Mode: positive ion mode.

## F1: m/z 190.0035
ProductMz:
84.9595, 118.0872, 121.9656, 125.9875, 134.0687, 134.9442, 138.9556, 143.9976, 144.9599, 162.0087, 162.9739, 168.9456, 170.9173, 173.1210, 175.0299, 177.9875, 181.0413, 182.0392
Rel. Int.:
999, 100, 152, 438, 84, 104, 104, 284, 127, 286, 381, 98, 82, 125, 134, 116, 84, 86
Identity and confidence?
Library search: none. No confident formula. Mass differences fit CO to 162.0087, CH2O2 to 143.9976, CH2O2 + H2O to 125.9875. Eluted at 0.7 min.

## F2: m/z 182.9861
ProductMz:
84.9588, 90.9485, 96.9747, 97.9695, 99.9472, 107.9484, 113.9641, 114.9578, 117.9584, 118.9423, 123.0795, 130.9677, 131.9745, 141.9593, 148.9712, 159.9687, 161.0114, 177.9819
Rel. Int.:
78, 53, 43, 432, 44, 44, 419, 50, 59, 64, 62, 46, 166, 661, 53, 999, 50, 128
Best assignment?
Likely inorganic or metal-containing ion. (p = 0.80). Eluted at 0.8 min.

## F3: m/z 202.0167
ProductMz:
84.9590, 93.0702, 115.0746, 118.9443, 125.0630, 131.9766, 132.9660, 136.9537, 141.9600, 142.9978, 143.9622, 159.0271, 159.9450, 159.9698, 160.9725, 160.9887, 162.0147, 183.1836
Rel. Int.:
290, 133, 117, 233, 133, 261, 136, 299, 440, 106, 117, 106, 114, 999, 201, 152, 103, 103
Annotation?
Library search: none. No confident formula. Mass differences fit C3H6 to 159.9698. Eluted at 0.8 min.

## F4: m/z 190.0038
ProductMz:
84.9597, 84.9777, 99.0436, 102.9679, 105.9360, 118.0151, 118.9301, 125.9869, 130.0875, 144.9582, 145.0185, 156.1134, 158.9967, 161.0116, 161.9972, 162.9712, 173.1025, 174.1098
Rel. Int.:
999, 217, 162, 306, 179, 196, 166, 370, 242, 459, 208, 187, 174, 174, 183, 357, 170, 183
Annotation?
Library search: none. No confident formula. Mass differences fit CH2O2 + H2O to 125.9869. Eluted at 0.7 min.

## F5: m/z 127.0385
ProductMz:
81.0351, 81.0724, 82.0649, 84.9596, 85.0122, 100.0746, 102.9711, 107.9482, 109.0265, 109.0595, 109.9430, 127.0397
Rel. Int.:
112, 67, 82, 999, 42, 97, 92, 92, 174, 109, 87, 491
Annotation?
Tentative composition C6H7O3+. A better scan would help confirm this. Eluted at 0.8 min.

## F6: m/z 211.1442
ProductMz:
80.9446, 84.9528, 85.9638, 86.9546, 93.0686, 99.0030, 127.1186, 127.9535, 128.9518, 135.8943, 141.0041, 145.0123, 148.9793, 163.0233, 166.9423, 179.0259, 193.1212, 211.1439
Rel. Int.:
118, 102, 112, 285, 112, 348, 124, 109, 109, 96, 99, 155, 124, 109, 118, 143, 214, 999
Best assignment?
Tentative composition C11H19N2O2+. This ion alone may not settle the call. Much of the strong signal is not assigned to this ion. Eluted at 0.7 min.

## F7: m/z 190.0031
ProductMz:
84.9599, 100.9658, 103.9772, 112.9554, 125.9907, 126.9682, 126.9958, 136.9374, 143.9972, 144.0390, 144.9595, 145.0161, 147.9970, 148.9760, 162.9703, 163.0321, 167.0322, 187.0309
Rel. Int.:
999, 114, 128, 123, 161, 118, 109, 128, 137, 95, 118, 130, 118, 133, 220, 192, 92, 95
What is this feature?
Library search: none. No confident formula. Mass differences fit CH2O2 to 143.9972. Eluted at 0.7 min.

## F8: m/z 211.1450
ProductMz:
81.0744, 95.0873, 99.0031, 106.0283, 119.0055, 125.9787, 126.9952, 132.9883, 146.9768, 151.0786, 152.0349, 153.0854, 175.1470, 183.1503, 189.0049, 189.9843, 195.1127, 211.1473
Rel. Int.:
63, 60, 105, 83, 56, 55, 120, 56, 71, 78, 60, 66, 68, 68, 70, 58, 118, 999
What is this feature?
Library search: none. No confident formula. Mass differences fit CO to 183.1503. Eluted at 0.7 min.

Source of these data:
MS platform: maXis
Run type: pooled QC
Data set: CMI - UVA Fecal Metabolomics 10.11.2018
Tags: CMI, GNPS, Fecal, Metabolomics
MassIVE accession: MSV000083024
